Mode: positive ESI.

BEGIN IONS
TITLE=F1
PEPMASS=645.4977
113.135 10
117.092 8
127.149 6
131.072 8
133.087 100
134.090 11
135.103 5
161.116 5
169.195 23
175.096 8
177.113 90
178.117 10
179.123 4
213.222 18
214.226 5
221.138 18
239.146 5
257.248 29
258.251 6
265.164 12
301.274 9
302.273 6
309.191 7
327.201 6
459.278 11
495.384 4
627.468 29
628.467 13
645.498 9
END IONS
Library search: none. Formula candidates: C34H69N4O5S+ 0.28; C37H65N4O5+ 0.24. Neutral losses: NH3 to 628.467. Fragments with one fitting formula: 169.195 C12H25+, 127.149 C9H19+. Observed at 8.4 min.

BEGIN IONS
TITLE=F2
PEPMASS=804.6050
117.091 11 C6H13O2+
127.147 6 C9H19+
131.070 10 C6H11O3+
133.087 100
134.090 11
161.118 11 C8H17O3+
175.097 19 C8H15O4+
177.113 63
178.116 7
197.228 14 C14H29+
219.121 8 C10H19O5+
221.139 17 C10H21O5+
241.249 8
265.166 22 C12H25O6+
285.280 25 C18H37O2+
286.286 8
309.193 8
329.306 15 C20H41O3+
353.221 10
369.297 7 C22H41O4+
373.328 5 C22H45O4+
397.239 6
441.272 5
471.237 66
472.243 16
473.237 13
591.355 9 C26H55O14+
787.580 32 C40H83O14+ (NH3 lost)
788.582 16
789.572 5
804.604 71 precursor
END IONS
[M+NH4]+ of C40H82O14; a weak lead is CCCCCCCCCCCCCCOCCOCCOCCOCCOCCOCCOCCOCCOCCOCCOCCOCCOCCO or something close to it. Likely class: Organooxygen compounds. Observed at 9.2 min.
Ranked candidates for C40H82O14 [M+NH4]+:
CCCCCCCCCCCCCCOCCOCCOCCOCCOCCOCCOCCOCCOCCOCCOCCOCCOCCO (37%)
not listed (63%)

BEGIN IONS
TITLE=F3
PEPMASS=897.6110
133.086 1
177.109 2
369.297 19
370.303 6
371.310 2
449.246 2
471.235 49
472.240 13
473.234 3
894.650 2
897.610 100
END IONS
Likely formula C44H90O16 ([M+Na]+, ion C44H90NaO16+). Another ion of the same compound would help confirm this. Observed at 9.2 min.

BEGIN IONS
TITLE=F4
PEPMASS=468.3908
89.060 6
97.101 6 C7H13+
113.135 11
133.086 100
134.091 11
169.196 27 C12H25+
170.198 10
175.096 5 C8H15O4+
177.113 69
178.114 6
195.124 18 C8H19O5+
213.219 19 C14H29O+
221.137 9
239.150 17 C10H23O6+
257.247 31 C16H33O2+
258.251 7
283.176 48 C12H27O7+
284.174 8
301.277 7
407.338 5 C22H47O6+ (C2H7NO lost)
451.361 32 C24H51O7+ (NH3 lost)
452.367 9
END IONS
[M+NH4]+ of C24H50O7; a weak lead is Hexaethylene glycol monododecyl ether, CCCCCCCCCCCCOCCOCCOCCOCCOCCOCCO or something close to it. Likely class: Organooxygen compounds. Observed at 8.5 min.
Ranked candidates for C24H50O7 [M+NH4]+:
Hexaethylene glycol monododecyl ether, CCCCCCCCCCCCOCCOCCOCCOCCOCCOCCO (53%)
not listed (47%)

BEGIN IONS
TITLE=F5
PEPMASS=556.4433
97.102 3
113.134 10 C8H17+
117.092 11 C6H13O2+
133.087 100
134.090 11
135.098 4
169.196 23 C12H25+
170.199 3
175.094 4
177.113 80
178.117 8
213.221 19 C14H29O+
214.222 6
221.139 17 C10H21O5+
222.142 5
239.152 5
257.249 24 C16H33O2+
258.253 5
265.168 5
266.172 4
283.176 6 C12H27O7+
289.189 5
301.274 17 C18H37O3+
309.193 4
327.200 9 C14H31O8+
363.310 3
371.229 23 C16H35O9+
372.230 4
407.339 3
451.362 4 C24H51O7+
495.386 4
496.393 3
539.415 43 C28H59O9+ (NH3 lost)
540.415 11 C27H58NO9+ (CH4 lost)
541.422 4
556.441 7 precursor
END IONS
[M+NH4]+ of C28H58O9; a weak lead is Octaethylene glycol monododecyl ether, CCCCCCCCCCCCOCCOCCOCCOCCOCCOCCOCCOCCO or something close to it. Likely class: Organooxygen compounds. Observed at 8.4 min.
Ranked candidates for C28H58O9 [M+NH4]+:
Octaethylene glycol monododecyl ether, CCCCCCCCCCCCOCCOCCOCCOCCOCCOCCOCCOCCO (60%)
not listed (40%)

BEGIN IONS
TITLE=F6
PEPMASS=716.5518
111.118 4 C8H15+
113.134 4
117.092 9 C6H13O2+
127.150 5
131.072 4
133.087 100
134.088 6
135.105 3
141.163 5 C10H21+
155.180 4 C11H23+
161.120 8
175.096 9 C8H15O4+
177.113 81
178.115 3
197.228 23 C14H29+
198.229 5
221.140 18 C10H21O5+
239.148 3
241.250 12 C16H33O+
265.165 9 C12H25O6+
285.278 26 C18H37O2+
286.283 5
309.193 9
329.305 17 C20H41O3+
330.306 6
353.215 3
397.248 3
459.289 4
503.305 13 C22H47O12+
504.305 4
515.255 3
655.491 4 C34H71O11+ (C2H7NO lost)
699.523 38 C36H75O12+ (NH3 lost)
700.522 10 C35H74NO12+ (CH4 lost)
716.550 43 precursor
END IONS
Likely formula C36H74O12 ([M+NH4]+, ion C36H78NO12+). Likely class: Organooxygen compounds. Observed at 9.3 min.
Ranked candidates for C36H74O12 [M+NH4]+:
CCCCCCCCCCCCCCOCCOCCOCCOCCOCCOCCOCCOCCOCCOCCOCCO (43%)
not listed (57%)

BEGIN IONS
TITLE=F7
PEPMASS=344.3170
95.085 3
106.087 100 C4H12NO2+
107.089 6
282.279 3
283.263 76 C18H35O2+ (C2H7NO lost)
284.267 16
326.306 25 C20H40NO2+ (H2O lost)
327.308 5
342.269 21
344.314 10 precursor
END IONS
[M+H]+ of C20H41NO3; probably N,N-bis(2-hydroxyethyl)hexadecanamide, CCCCCCCCCCCCCCCC(=O)N(CCO)CCO or a near isomer. Likely class: Fatty Acyls. Observed at 8.5 min.
Ranked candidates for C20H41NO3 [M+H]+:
N,N-bis(2-hydroxyethyl)hexadecanamide, CCCCCCCCCCCCCCCC(=O)N(CCO)CCO (75%)
not listed (25%)

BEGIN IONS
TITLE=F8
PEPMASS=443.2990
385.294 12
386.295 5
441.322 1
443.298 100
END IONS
[M+Na]+ of C22H44O7; a weak lead is 3,6,9,12,15-Pentaoxaheptacosanoicacid, CCCCCCCCCCCCOCCOCCOCCOCCOCC(=O)O or something close to it. Observed at 8.6 min.
Ranked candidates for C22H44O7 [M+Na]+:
3,6,9,12,15-Pentaoxaheptacosanoicacid, CCCCCCCCCCCCOCCOCCOCCOCCOCC(=O)O (55%)
not listed (45%)

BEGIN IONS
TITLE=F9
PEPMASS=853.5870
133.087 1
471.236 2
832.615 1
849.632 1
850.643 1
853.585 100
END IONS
The ion is C42H86NaO15+. Another ion of the same compound would help confirm this. Observed at 9.2 min.

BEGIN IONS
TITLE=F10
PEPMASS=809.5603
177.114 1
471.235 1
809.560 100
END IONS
The ion is C40H82NaO14+. Another ion of the same compound would help confirm this. Observed at 9.2 min.

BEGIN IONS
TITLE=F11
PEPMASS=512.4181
97.101 3
111.116 3
113.133 7 C8H17+
117.092 7 C6H13O2+
127.147 4
131.072 4
133.087 100
134.088 8
135.091 3
161.114 3
169.196 20 C12H25+
170.200 4
177.113 58
178.117 7
213.221 17 C14H29O+
221.139 11 C10H21O5+
222.145 2
239.149 8 C10H23O6+
240.152 2
257.248 17 C16H33O2+
258.253 5
265.162 5 C12H25O6+
267.169 4
283.174 7 C12H27O7+
284.180 3
301.273 9
302.278 3
309.190 2
327.202 18 C14H31O8+
328.204 5
363.321 2
407.338 3
451.360 3
495.387 18 C26H55O8+ (NH3 lost)
496.396 5
497.402 4
END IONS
[M+NH4]+ of C26H54O8; a weak lead is Dodecylheptaglycol, CCCCCCCCCCCCOCCOCCOCCOCCOCCOCCOCCO or something close to it. Likely class: Organooxygen compounds. Observed at 8.5 min.
Ranked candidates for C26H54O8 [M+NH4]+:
Dodecylheptaglycol, CCCCCCCCCCCCOCCOCCOCCOCCOCCOCCOCCO (64%)
not listed (36%)

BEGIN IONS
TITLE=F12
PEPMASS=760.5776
113.134 4 C8H17+
117.089 19 C6H13O2+
127.148 6 C9H19+
131.071 7 C6H11O3+
133.087 100
134.090 5
139.150 5
141.165 7 C10H21+
155.179 4 C11H23+
175.096 7 C8H15O4+
177.113 80
178.115 7
184.071 13
197.225 23 C14H29+
205.141 4 C10H21O4+
221.138 14 C10H21O5+
222.141 4
241.252 9 C16H33O+
265.165 10 C12H25O6+
283.176 4 C12H27O7+
285.278 23 C18H37O2+
286.282 4
309.191 8 C14H29O7+
329.303 21 C20H41O3+
330.305 5
353.218 7 C16H33O8+
441.267 8
515.257 5
516.257 4
547.327 6 C24H51O13+
743.551 33 C38H79O13+ (NH3 lost)
744.546 15 C37H78NO13+ (CH4 lost)
745.556 6
757.458 5
760.576 50 precursor
END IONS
[M+NH4]+ of C38H78O13; a weak lead is CCCCCCCCCCCCCCOCCOCCOCCOCCOCCOCCOCCOCCOCCOCCOCCOCCO or something close to it. Likely class: Organooxygen compounds. Observed at 9.3 min.
Ranked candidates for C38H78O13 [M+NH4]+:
CCCCCCCCCCCCCCOCCOCCOCCOCCOCCOCCOCCOCCOCCOCCOCCOCCO (38%)
not listed (62%)

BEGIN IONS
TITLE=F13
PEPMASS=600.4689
111.118 3
117.092 12 C6H13O2+
127.147 5 C9H19+
131.070 4
133.086 100
134.091 7
161.117 3
169.196 20 C12H25+
170.197 7
175.096 5 C8H15O4+
177.113 95
178.117 9
195.122 3
213.222 17 C14H29O+
214.225 4
221.139 18 C10H21O5+
239.147 4 C10H23O6+
257.249 25 C16H33O2+
258.253 5
265.165 10 C12H25O6+
283.177 3
301.273 13 C18H37O3+
302.277 4
309.192 5 C14H29O7+
311.199 5 C21H27O2+
327.200 8 C14H31O8+
371.225 7 C16H35O9+
407.337 3
415.253 16 C18H39O10+
416.258 3
495.392 3
539.417 3
583.440 35 C30H63O10+ (NH3 lost)
584.447 8
585.446 4
600.466 20 precursor
END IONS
[M+NH4]+ of C30H62O10; a weak lead is Polidocanol, CCCCCCCCCCCCOCCOCCOCCOCCOCCOCCOCCOCCOCCO or something close to it. Likely class: Organooxygen compounds. Observed at 8.4 min.
Ranked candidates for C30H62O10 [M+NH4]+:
Polidocanol, CCCCCCCCCCCCOCCOCCOCCOCCOCCOCCOCCOCCOCCO (58%)
not listed (42%)

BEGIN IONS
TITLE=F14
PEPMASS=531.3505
319.138 2 C12H24NaO8+
473.343 17
474.350 5
475.355 2
531.351 100 precursor
END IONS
[M+Na]+ of C26H52O9; a weak lead is CCCCCCCCCCCCOCCOCCOCCOCCOCCOCCOCC(=O)O or something close to it. Likely class: Carboxylic acids and derivatives. This scan alone may not settle the call. Observed at 8.5 min.
Ranked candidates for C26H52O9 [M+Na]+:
CCCCCCCCCCCCOCCOCCOCCOCCOCCOCCOCC(=O)O (64%)
not listed (36%)

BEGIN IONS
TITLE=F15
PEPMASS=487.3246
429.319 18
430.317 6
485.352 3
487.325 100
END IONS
[M+Na]+ of C24H48O8; probably 3,6,9,12,15,18-Hexaoxatriacontanoic acid, CCCCCCCCCCCCOCCOCCOCCOCCOCCOCC(=O)O or a near isomer. This scan alone may not settle the call. Observed at 8.5 min.
Ranked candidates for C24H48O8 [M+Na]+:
3,6,9,12,15,18-Hexaoxatriacontanoic acid, CCCCCCCCCCCCOCCOCCOCCOCCOCCOCC(=O)O (70%)
not listed (30%)

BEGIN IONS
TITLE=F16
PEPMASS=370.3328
88.075 4
95.086 7 C7H11+
106.087 100 C4H12NO2+
107.089 7
109.102 4
135.115 5 C10H15+
309.279 64 C20H37O2+ (C2H7NO lost)
310.283 13
311.294 18 C20H39O2+ (C2H5NO lost)
312.299 6
324.365 9
352.319 30 C22H42NO2+ (H2O lost)
353.326 7
354.373 13
355.380 6
370.332 7 precursor
END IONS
Tentatively the lipid FA 18:1 amide of diethanolamine (C22H43NO3, [M+H]+). Observed at 8.8 min.

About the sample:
Study organism: Homo sapiens
Instrument: maXis
Material: child mattress dust
Health: asthma
Dataset: Mattress Dust
Keywords: asthma
